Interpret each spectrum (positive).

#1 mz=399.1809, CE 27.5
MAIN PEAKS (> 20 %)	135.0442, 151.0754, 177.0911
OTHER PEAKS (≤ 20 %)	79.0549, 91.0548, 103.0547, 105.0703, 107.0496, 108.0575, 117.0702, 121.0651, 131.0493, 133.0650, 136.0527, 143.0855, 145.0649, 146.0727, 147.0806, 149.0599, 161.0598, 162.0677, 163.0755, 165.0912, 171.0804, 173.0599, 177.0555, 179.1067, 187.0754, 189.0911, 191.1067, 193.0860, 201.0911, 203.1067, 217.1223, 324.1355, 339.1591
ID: Ion C23H27O6+, likely [M+H]+ of C23H26O6; structure open.

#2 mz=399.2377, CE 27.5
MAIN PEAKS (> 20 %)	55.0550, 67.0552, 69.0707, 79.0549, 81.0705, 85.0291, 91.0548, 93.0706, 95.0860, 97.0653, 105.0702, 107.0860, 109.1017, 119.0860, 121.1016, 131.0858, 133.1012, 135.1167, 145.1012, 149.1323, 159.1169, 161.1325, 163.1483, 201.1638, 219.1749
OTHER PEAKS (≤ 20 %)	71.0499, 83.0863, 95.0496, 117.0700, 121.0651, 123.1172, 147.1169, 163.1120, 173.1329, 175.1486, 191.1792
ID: Ion C21H35O7+, likely [M+H]+ of C21H34O7; structure open.

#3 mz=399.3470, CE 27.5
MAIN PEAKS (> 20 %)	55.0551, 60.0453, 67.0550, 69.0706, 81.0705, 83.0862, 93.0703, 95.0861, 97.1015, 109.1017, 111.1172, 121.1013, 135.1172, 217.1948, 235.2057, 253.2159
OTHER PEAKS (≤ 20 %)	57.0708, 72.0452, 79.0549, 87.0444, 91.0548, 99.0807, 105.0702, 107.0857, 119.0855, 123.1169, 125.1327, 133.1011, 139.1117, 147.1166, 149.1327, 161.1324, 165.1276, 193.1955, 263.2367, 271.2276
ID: Ion C24H47O4+, likely [M+H]+ of C24H46O4; structure open.
Chance of each structure for C24H46O4 [M+H]+: Dilauroyl peroxide, CCCCCCCCCCCC(=O)OOC(=O)CCCCCCCCCCC: 7%; CCCCCCCCCCCCCCCCC(C)(O)CC1(C)OC(=O)CC1O: 4%; other: 89%

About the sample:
Species named by the depositors: Rostellularia procumbens
Mass spectrometer: Q Exactive
Project: Reference metabolome of Rostellularia procumbens, several tissues, redundant spectra removed
